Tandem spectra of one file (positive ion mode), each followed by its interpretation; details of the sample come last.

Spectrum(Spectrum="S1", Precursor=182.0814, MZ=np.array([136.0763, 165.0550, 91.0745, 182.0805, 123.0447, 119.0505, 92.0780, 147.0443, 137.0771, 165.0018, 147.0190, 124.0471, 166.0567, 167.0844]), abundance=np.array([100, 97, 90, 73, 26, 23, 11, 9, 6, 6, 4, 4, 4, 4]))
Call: [M+H]+ of C9H11NO3: Tyrosine, NC(Cc1ccc(O)cc1)C(=O)O. Likely class: Carboxylic acids and derivatives. This scan alone may not settle the call. Estimated probability 0.91. Elutes at 0.5 min.
Ranked candidates for C9H11NO3 [M+H]+: 91% Tyrosine, NC(Cc1ccc(O)cc1)C(=O)O; 9% none of these
Peaks: 123.0447 = C7H7O2+ (C2H5NO lost); 136.0763 = C8H10NO+ tyrosine immonium; 147.0443 = C9H7O2+ (H2O + NH3 lost); 165.0550 = C9H9O3+ (NH3 lost); 182.0805 = precursor

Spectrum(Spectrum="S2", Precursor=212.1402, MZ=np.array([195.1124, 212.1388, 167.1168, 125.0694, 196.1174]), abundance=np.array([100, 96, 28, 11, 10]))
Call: Ion formula C10H18N3O2+; adduct and structure open. This scan alone may not settle the call. Estimated probability 0.97. Elutes at 0.6 min.
Ranked candidates for C10H17N3O2 [M+H]+: 25% NCCCC1NC(=O)C2CCCN2C1=O; 75% none of these
Peaks: 195.1124 = C10H15N2O2+ (NH3 lost); 212.1388 = precursor

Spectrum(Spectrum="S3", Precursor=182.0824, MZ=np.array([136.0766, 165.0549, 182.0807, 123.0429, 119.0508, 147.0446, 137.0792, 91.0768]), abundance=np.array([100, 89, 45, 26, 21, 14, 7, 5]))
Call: Mass differences fit NH3 to 165.0549, H2O + NH3 to 147.0446, CH2O2 to 136.0766. Elutes at 0.6 min.

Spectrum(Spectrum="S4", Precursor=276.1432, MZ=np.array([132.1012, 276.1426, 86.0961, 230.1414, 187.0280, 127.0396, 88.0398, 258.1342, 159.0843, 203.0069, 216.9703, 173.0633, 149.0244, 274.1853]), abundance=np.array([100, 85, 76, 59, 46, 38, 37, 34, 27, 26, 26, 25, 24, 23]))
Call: Best ion formula, uncertain: C12H22NO6+. This scan alone may not settle the call. Elutes at 0.6 min.

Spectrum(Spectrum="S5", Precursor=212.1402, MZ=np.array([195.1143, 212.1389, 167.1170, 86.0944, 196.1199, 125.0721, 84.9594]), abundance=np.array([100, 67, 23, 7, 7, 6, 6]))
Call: Ion formula C10H18N3O2+; adduct and structure open. This scan alone may not settle the call. Elutes at 0.6 min.

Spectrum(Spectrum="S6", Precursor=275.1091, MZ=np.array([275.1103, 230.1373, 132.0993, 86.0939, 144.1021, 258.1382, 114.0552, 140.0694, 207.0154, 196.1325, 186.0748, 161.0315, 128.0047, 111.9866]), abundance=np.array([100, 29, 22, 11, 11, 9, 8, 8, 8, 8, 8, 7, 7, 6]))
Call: No confident match or formula. Elutes at 0.6 min.

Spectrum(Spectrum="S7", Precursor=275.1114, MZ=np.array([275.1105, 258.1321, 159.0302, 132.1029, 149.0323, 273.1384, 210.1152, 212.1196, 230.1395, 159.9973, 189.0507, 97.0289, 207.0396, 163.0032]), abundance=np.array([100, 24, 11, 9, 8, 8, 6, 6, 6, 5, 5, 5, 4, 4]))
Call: Fragments with one fitting formula: 97.0289 C5H5O2+. Elutes at 0.6 min.

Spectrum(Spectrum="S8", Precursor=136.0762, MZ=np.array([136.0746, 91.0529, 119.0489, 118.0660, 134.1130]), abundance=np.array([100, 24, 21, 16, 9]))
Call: Ion formula C8H10NO+; adduct and structure open. This scan alone may not settle the call. Estimated probability 0.98. Elutes at 0.7 min.
Peaks: 118.0660 = C8H8N+ (H2O lost); 119.0489 = C8H7O+ (NH3 lost); 136.0746 = precursor

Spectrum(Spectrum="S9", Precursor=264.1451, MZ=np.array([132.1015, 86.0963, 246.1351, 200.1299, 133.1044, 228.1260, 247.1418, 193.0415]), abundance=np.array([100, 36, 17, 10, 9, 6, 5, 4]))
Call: Likely formula C11H21NO6 ([M+H]+, ion C11H22NO6+). This scan alone may not settle the call. Estimated probability 0.81. Elutes at 0.7 min.
Ranked candidates for C11H21NO6 [M+H]+: 16% CC(C)CC(NCC(=O)C(O)C(O)CO)C(=O)O; 4% CC(C)CC(NCC1(O)OCC(O)C1O)C(=O)O (in silico); 80% none of these
Peaks: 86.0963 = C5H12N+ (C6H10O6 lost); 132.1015 = C6H14NO2+ (C5H8O4 lost)

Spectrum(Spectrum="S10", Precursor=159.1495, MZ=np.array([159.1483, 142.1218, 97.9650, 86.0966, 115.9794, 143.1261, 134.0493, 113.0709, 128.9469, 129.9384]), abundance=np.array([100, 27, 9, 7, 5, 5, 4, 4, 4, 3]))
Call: Likely formula C8H18N2O ([M+H]+, ion C8H19N2O+). Estimated probability 0.86. Elutes at 0.7 min.
Ranked candidates for C8H18N2O [M+H]+: 16% putrescine-C4:0, CCCC(=O)NCCCCN; 7% N-isobutyrylputrescine, CC(C)C(=O)NCCCCN; 77% none of these
Peaks: 86.0966 = C5H12N+ (C3H7NO lost); 142.1218 = C8H16NO+ (NH3 lost); 159.1483 = precursor

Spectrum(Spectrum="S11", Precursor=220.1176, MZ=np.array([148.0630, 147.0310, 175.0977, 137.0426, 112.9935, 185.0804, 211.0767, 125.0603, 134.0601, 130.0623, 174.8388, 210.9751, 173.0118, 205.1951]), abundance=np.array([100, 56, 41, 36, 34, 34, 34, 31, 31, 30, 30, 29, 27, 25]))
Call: Mass differences fit H2O + NH3 to 185.0804. Elutes at 0.8 min.

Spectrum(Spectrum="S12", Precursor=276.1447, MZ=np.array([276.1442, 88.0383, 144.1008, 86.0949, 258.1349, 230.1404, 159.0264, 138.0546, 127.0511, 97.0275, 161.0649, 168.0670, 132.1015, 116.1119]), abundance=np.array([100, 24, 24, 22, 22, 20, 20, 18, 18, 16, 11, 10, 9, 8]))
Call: Best ion formula, uncertain: C12H22NO6+. Elutes at 0.8 min.

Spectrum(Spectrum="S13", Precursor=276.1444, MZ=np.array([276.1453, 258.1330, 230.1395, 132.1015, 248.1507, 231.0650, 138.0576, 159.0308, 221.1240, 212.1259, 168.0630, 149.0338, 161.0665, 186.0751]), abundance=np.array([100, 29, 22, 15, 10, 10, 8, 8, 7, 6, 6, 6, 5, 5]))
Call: Ion formula C12H22NO6+; adduct and structure open. Elutes at 0.8 min.

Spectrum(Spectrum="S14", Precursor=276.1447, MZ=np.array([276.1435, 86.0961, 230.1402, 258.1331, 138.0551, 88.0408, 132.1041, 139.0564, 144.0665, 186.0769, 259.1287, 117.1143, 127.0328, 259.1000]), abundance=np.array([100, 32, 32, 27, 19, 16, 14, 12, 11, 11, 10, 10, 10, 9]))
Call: Best ion formula, uncertain: C12H22NO6+. Elutes at 0.8 min.

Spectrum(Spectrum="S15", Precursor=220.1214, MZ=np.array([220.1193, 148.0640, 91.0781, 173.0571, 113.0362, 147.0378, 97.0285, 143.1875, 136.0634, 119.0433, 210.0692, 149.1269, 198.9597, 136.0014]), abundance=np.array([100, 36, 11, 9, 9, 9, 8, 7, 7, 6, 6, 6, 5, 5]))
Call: Mass differences fit C5H7NO3 to 91.0781. Elutes at 0.8 min.

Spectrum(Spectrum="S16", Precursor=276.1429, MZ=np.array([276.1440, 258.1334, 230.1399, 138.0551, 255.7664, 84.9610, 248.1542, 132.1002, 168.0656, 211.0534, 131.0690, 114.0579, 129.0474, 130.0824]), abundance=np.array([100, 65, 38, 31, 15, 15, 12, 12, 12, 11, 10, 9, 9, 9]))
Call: Unassigned. Elutes at 0.8 min.

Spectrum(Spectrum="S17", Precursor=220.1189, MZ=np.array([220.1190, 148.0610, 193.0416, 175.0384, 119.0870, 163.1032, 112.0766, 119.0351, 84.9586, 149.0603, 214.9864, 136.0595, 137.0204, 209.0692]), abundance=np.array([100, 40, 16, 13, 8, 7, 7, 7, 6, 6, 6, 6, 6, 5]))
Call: Ion formula C10H14N5O+; adduct and structure open. This scan alone may not settle the call. Elutes at 0.8 min.

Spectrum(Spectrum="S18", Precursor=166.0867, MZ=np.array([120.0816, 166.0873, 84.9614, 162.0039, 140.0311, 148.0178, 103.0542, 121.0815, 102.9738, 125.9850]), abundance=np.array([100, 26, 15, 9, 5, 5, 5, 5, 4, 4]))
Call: [M+H]+ of C9H11NO2: Phenylalanine, NC(Cc1ccccc1)C(=O)O. Likely class: Carboxylic acids and derivatives. This scan alone may not settle the call. Estimated probability 0.92. Elutes at 1.0 min.
Ranked candidates for C9H11NO2 [M+H]+: 92% Phenylalanine, NC(Cc1ccccc1)C(=O)O; 8% none of these
Peaks: 103.0542 = C8H7+ (CH5NO2 lost); 120.0816 = C8H10N+ phenylalanine immonium; 166.0873 = precursor

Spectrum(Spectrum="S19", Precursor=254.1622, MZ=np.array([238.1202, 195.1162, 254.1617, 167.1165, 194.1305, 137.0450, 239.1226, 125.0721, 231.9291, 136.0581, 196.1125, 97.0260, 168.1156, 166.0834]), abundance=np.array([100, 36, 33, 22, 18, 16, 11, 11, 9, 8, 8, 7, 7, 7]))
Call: Best ion formula, uncertain: C11H20N5O2+. This scan alone may not settle the call. Some main peaks are unassigned, so the spectrum may be mixed. Elutes at 1.2 min.

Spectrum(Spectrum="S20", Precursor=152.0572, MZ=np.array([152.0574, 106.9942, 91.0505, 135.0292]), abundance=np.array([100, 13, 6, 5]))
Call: Best ion formula, uncertain: C5H6N5O+. This scan alone may not settle the call. Elutes at 1.3 min.

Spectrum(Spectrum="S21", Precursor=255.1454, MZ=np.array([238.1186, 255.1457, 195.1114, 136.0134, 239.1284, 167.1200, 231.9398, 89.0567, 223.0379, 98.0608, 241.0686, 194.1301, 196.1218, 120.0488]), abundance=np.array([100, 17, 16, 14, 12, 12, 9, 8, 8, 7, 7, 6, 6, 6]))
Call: Likely formula C11H18N4O3 ([M+H]+, ion C11H19N4O3+). This scan alone may not settle the call. Estimated probability 0.72. Elutes at 1.7 min.
Ranked candidates for C11H18N4O3 [M+H]+: 20% NC(=O)NCCCC1NC(=O)C2CCCN2C1=O (in silico); 80% none of these
Peaks: 98.0608 = C5H8NO+ (C6H11N3O2 lost); 238.1186 = C11H16N3O3+ (NH3 lost); 255.1457 = precursor

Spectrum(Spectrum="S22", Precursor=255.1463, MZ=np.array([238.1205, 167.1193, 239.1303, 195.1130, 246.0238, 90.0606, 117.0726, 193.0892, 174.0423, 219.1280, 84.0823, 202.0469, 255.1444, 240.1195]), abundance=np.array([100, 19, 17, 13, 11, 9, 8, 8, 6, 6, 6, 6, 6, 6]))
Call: Best ion formula, uncertain: C11H19N4O3+. This scan alone may not settle the call. Elutes at 1.7 min.

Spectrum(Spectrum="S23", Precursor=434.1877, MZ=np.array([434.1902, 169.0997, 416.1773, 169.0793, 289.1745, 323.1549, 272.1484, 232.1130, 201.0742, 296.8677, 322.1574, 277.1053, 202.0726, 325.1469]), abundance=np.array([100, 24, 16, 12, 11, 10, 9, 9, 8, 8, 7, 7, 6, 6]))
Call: Mass differences fit H2O to 416.1773. Elutes at 1.8 min.

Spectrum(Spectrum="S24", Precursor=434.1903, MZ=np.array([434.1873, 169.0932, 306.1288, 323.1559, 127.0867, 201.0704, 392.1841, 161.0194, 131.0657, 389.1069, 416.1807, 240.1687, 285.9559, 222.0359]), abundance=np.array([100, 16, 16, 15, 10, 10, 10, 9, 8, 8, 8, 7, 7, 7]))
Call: Fragments with one fitting formula: 127.0867 C6H11N2O+. Elutes at 1.9 min.

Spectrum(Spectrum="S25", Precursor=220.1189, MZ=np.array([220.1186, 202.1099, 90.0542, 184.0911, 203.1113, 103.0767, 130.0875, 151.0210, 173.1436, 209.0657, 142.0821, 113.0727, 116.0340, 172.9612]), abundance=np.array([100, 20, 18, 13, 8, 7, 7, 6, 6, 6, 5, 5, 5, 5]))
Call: Best ion formula, uncertain: C9H18NO5+. Elutes at 1.9 min.

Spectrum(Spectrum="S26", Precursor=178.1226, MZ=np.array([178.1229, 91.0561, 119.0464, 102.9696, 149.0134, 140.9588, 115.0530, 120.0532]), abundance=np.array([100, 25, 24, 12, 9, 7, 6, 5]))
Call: Ion formula C11H16NO+; adduct and structure open. This scan alone may not settle the call. Elutes at 1.9 min.

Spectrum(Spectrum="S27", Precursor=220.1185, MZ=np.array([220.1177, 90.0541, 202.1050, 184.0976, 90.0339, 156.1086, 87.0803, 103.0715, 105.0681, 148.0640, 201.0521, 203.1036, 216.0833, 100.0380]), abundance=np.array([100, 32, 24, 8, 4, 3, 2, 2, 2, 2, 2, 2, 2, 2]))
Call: Likely pantothenic acid, CC(C)(CO)C(O)C(=O)NCCC(=O)O (C9H17NO5, [M+H]+). This scan alone may not settle the call. Estimated probability 0.81. Elutes at 1.9 min.
Ranked candidates for C9H17NO5 [M+H]+: 81% pantothenic acid, CC(C)(CO)C(O)C(=O)NCCC(=O)O; 19% none of these
Peaks: 87.0803 = C5H11O+ (C4H7NO4 lost); 90.0339 = C6H4N+ (C3H14O5 lost); 90.0541 = C3H8NO2+ (C6H10O3 lost); 184.0976 = C9H14NO3+ (2 H2O lost); 220.1177 = precursor

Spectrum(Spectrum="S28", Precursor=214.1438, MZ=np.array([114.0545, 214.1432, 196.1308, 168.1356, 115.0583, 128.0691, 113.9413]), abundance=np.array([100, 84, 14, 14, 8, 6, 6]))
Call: Ion formula C11H20NO3+; adduct and structure open. This scan alone may not settle the call. Estimated probability 0.95. Elutes at 2.0 min.
Peaks: 114.0545 = C5H8NO2+ (C6H12O lost); 214.1432 = precursor

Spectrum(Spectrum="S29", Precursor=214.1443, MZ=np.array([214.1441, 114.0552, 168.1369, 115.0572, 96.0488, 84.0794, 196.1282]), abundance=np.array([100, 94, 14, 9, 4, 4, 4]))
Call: Likely formula C11H19NO3 ([M+H]+, ion C11H20NO3+). This scan alone may not settle the call. Estimated probability 0.80. Elutes at 2.1 min.
Peaks: 114.0552 = C5H8NO2+ (C6H12O lost); 214.1441 = precursor

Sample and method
Organism: Homo sapiens
Instrument: maXis
Study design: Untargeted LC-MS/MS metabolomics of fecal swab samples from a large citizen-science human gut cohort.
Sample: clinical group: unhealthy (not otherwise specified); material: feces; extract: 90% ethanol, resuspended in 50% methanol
Dataset: AmericanGut3K dataset
Accession: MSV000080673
